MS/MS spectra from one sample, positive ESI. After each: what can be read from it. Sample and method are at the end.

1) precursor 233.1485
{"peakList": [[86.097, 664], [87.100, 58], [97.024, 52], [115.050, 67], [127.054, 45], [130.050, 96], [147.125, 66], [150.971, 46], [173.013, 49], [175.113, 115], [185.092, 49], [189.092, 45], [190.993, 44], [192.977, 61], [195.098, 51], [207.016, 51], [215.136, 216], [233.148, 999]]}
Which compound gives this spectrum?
C10H21N2O4+; most likely C10H20N2O4 as [M+H]+. No structure assigned. Likely class: Carboxylic acids and derivatives. Eluted at 0.7 min.
Peak assignments: 86.097: C5H12N+; 115.050: C4H7N2O2+; 127.054: C10H7+; 130.050: C5H8NO3+; 185.092: C8H13N2O3+; 233.148: precursor

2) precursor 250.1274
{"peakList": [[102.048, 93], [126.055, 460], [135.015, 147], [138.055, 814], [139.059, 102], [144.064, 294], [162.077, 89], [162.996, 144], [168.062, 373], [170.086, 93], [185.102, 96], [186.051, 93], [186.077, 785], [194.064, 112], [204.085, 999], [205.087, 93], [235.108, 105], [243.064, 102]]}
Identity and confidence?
Tentative composition C10H20NO6+. Likely class: Organooxygen compounds. Eluted at 0.8 min.
Peak assignments: 126.055: C6H8NO2+; 138.055: C7H8NO2+; 144.064: C6H10NO3+; 162.077: C6H12NO4+; 186.077: C8H12NO4+; 194.064: C6H12NO6+; 204.085: C8H14NO5+
Candidates for C10H19NO6 [M+H]+, with the chance of each: 0.31 CCOC1OC(CO)C(O)C(O)C1NC(C)=O; 0.11 COC1OC(CO)C(O)C(OC)C1NC(C)=O; 0.58 none of these

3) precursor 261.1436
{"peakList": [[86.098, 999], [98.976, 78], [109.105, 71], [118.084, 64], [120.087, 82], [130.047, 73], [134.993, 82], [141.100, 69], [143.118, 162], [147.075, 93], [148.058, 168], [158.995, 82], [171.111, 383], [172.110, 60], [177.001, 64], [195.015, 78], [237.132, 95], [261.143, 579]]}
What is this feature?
C11H21N2O5+; most likely C11H20N2O5 as [M+H]+. No structure assigned. Likely class: Carboxylic acids and derivatives. Eluted at 0.7 min.
Peak assignments: 86.098: C5H12N+; 143.118: C7H15N2O+; 147.075: C5H11N2O3+; 171.111: C8H15N2O2+; 261.143: precursor

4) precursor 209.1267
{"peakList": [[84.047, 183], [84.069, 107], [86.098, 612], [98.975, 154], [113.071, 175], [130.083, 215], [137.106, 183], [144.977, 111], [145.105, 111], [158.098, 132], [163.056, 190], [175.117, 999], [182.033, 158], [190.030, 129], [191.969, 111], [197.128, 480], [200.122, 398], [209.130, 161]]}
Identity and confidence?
Small ions: 113.071 C5H9N2O+. Formula: undetermined. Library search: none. Eluted at 0.7 min.

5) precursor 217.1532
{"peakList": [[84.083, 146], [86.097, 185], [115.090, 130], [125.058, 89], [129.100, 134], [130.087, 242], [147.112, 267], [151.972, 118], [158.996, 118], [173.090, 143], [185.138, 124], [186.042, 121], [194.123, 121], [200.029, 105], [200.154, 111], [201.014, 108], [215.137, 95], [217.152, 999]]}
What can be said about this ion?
Tentative composition C10H21N2O3+. This scan alone may not settle the call. Eluted at 0.7 min.

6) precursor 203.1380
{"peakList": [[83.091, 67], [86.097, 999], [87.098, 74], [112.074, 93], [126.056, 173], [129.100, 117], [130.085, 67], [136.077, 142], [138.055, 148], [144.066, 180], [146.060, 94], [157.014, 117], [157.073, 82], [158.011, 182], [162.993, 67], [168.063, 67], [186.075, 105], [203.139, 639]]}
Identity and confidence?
Tentative composition C9H19N2O3+. Eluted at 0.8 min.
Peak assignments: 86.097: C5H12N+; 112.074: C6H10NO+; 130.085: C6H12NO2+; 144.066: C6H10NO3+; 203.139: precursor

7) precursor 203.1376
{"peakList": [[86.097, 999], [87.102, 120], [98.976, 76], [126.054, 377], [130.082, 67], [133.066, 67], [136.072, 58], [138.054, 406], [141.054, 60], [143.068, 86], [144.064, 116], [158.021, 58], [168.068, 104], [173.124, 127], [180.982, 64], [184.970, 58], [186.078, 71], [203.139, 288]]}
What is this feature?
C9H19N2O3+; most likely C9H18N2O3 as [M+H]+. No structure assigned. Eluted at 0.8 min.
Peak assignments: 86.097: C5H12N+; 126.054: C6H8NO2+; 144.064: C6H10NO3+; 203.139: precursor

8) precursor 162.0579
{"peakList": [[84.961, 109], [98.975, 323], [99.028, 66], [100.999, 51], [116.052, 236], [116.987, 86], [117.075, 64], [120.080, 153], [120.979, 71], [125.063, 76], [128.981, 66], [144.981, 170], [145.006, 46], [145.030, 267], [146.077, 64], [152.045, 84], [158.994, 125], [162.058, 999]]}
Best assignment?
Tentative composition C6H12NO2S+. Eluted at 0.8 min.

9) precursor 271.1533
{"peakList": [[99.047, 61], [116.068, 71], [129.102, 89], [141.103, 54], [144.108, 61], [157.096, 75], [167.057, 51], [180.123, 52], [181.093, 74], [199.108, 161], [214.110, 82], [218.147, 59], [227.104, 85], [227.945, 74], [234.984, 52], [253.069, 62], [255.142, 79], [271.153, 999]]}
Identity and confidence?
Small ions: 141.103 C7H13N2O+. Formula: undetermined. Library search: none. Eluted at 0.7 min.

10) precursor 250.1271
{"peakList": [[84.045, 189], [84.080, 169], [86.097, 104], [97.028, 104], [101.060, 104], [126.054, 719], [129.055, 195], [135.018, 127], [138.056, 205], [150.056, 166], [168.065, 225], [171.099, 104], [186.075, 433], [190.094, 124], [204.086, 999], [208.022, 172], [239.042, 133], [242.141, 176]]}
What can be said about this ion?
Tentative composition C10H20NO6+. Eluted at 0.7 min.
Peak assignments: 84.045: C4H6NO+; 84.080: C5H10N+; 86.097: C5H12N+; 97.028: C5H5O2+; 101.060: C5H9O2+; 126.054: C6H8NO2+; 129.055: C6H9O3+; 168.065: C8H10NO3+; 186.075: C8H12NO4+; 204.086: C8H14NO5+
Candidates for C10H19NO6 [M+H]+, with the chance of each: 0.27 CCOC1OC(CO)C(O)C(O)C1NC(C)=O; 0.10 COC1OC(CO)C(O)C(OC)C1NC(C)=O; 0.03 CCOC1C(O)C(CO)OC(O)C1NC(C)=O (in silico); 0.60 none of these

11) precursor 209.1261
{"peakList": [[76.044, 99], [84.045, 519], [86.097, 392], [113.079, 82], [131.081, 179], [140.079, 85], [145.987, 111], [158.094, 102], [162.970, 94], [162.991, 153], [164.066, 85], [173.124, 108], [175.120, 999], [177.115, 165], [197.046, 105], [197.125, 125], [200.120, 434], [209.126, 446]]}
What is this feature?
Losses from the precursor: C6H6 to 131.081. Small ions: 86.097 C5H12N+, 84.045 C4H6NO+. Formula: undetermined. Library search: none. Eluted at 0.7 min.

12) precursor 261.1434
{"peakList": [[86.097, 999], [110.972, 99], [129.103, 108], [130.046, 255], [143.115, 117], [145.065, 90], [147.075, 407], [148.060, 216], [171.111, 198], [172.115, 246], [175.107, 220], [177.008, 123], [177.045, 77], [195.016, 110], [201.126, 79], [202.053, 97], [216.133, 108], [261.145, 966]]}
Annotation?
C11H21N2O5+; most likely C11H20N2O5 as [M+H]+. No structure assigned. Likely class: Carboxylic acids and derivatives. Eluted at 0.7 min.
Peak assignments: 86.097: C5H12N+; 129.103: C6H13N2O+; 145.065: C10H9O+; 147.075: C5H11N2O3+; 148.060: C5H10NO4+; 171.111: C8H15N2O2+; 175.107: C7H15N2O3+; 261.145: precursor

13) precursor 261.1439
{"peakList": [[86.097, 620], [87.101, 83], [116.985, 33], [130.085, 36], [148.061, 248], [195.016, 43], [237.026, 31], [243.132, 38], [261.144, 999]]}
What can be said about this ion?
C11H21N2O5+; most likely C11H20N2O5 as [M+H]+. No structure assigned. This scan alone may not settle the call. Eluted at 0.8 min.
Peak assignments: 86.097: C5H12N+; 130.085: C6H12NO2+; 148.061: C5H10NO4+; 243.132: C11H19N2O4+; 261.144: precursor

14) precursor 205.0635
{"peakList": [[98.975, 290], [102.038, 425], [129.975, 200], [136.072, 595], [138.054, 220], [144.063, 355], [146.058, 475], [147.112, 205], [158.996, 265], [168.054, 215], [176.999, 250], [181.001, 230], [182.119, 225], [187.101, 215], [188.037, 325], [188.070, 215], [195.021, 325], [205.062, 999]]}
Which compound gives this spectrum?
Composition C7H13N2O3S+; not identified further. This scan alone may not settle the call. Some main peaks are unassigned, so the spectrum may be mixed. Eluted at 0.7 min.

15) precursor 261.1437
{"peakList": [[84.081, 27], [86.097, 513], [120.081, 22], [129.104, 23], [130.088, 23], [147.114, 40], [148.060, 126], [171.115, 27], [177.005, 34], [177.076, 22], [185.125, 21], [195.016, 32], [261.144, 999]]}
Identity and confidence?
C11H21N2O5+; most likely C11H20N2O5 as [M+H]+. No structure assigned. Eluted at 0.8 min.
Peak assignments: 84.081: C5H10N+; 86.097: C5H12N+; 120.081: C8H10N+; 147.114: C6H15N2O2+; 148.060: C5H10NO4+; 177.076: C7H13O5+; 261.144: precursor

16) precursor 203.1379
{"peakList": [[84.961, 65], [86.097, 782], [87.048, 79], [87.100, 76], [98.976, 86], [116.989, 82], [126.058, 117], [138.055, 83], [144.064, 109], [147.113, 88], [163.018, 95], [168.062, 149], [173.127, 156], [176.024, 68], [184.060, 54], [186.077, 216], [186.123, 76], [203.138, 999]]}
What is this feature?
Tentative composition C9H19N2O3+. Likely class: Carboxylic acids and derivatives. Eluted at 0.7 min.
Peak assignments: 86.097: C5H12N+; 144.064: C6H10NO3+; 147.113: C6H15N2O2+; 173.127: C8H17N2O2+; 203.138: precursor

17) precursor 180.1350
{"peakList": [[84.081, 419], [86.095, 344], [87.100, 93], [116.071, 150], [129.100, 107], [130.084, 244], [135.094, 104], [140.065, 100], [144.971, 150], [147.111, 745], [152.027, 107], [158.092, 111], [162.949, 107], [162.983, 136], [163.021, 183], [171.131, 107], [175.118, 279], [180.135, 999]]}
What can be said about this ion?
Small ions: 86.095 C5H12N+, 84.081 C5H10N+. Formula: undetermined. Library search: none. Eluted at 0.8 min.

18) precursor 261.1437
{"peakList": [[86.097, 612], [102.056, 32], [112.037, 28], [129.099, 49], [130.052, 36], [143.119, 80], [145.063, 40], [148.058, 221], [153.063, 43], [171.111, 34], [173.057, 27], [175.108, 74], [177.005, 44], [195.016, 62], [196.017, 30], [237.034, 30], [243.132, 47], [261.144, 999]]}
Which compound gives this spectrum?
C11H21N2O5+; most likely C11H20N2O5 as [M+H]+. No structure assigned. Eluted at 0.8 min.
Peak assignments: 86.097: C5H12N+; 102.056: C4H8NO2+; 145.063: C10H9O+; 171.111: C8H15N2O2+; 175.108: C7H15N2O3+; 243.132: C11H19N2O4+; 261.144: precursor

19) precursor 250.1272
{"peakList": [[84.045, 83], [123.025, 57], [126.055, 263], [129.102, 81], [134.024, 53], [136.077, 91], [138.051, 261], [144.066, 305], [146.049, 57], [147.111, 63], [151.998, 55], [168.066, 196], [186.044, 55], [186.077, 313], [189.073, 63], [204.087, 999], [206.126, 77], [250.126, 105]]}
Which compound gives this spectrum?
[M+H]+ of C10H19NO6; best candidate, uncertain: CCOC1OC(CO)C(O)C(O)C1NC(C)=O. Eluted at 0.7 min.
Peak assignments: 84.045: C4H6NO+; 126.055: C6H8NO2+; 134.024: C7H4NO2+; 144.066: C6H10NO3+; 168.066: C8H10NO3+; 204.087: C8H14NO5+; 250.126: precursor
Candidates for C10H19NO6 [M+H]+, with the chance of each: 0.58 CCOC1OC(CO)C(O)C(O)C1NC(C)=O; 0.42 none of these

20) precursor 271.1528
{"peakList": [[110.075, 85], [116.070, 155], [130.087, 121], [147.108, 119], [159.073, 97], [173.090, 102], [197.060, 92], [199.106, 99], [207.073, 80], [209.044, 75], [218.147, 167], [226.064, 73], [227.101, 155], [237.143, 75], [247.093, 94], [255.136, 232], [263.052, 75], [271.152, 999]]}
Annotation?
Formula: undetermined. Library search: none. Eluted at 0.8 min.

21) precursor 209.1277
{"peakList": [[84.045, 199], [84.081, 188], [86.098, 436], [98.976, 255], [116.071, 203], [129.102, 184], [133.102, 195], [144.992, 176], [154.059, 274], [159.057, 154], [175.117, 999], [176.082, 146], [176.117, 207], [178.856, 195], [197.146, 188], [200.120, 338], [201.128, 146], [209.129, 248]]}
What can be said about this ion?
Tentative composition C11H17N2O2+. Another ion of the same compound would help confirm this. Some main peaks are unassigned, so the spectrum may be mixed. Eluted at 0.7 min.

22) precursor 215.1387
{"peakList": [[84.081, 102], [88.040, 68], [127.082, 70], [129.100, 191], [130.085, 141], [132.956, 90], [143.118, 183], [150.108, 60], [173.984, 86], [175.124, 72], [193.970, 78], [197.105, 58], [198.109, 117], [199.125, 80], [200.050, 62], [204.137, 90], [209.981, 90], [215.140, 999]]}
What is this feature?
Tentative composition C10H19N2O3+. Eluted at 0.7 min.

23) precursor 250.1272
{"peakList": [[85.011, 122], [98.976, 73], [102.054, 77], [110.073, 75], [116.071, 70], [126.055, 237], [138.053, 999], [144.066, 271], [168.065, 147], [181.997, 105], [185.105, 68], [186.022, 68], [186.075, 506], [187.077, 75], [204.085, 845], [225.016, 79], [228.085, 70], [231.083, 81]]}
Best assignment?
[M+H]+ of C10H19NO6; best candidate, uncertain: CCOC1OC(CO)C(O)C(O)C1NC(C)=O. Eluted at 0.8 min.
Peak assignments: 102.054: C4H8NO2+; 116.071: C5H10NO2+; 126.055: C6H8NO2+; 144.066: C6H10NO3+; 168.065: C8H10NO3+; 186.075: C8H12NO4+; 204.085: C8H14NO5+
Candidates for C10H19NO6 [M+H]+, with the chance of each: 0.56 CCOC1OC(CO)C(O)C(O)C1NC(C)=O; 0.44 none of these

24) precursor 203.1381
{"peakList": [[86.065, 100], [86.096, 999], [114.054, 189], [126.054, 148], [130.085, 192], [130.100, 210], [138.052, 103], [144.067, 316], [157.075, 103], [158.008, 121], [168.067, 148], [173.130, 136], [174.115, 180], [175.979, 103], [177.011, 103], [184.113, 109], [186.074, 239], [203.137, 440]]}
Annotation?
C9H19N2O3+; most likely C9H18N2O3 as [M+H]+. No structure assigned. Eluted at 0.7 min.

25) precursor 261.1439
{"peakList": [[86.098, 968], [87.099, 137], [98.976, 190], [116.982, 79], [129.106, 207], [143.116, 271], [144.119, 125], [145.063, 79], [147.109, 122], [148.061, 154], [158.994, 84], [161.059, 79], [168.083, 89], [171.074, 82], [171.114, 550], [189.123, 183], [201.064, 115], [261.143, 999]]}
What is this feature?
Composition C11H21N2O5+; not identified further. This scan alone may not settle the call. Eluted at 0.7 min.

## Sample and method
Source: Mus musculus
Acquired on: maXis
Preparation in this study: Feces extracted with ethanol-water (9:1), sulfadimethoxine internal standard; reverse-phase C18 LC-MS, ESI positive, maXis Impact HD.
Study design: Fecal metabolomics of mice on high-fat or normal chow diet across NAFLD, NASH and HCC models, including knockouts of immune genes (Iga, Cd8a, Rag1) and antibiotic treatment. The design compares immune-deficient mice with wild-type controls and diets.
Sample: material: feces; strain: C57Bl/6; extract: ethanol-water (9:1); antibiotics: none; method: reverse phase C18, ESI positive, maXis Impact HD; treatment: high-fat diet; time: 6 months; genotype: wild type; health: NASH, obesity
Project: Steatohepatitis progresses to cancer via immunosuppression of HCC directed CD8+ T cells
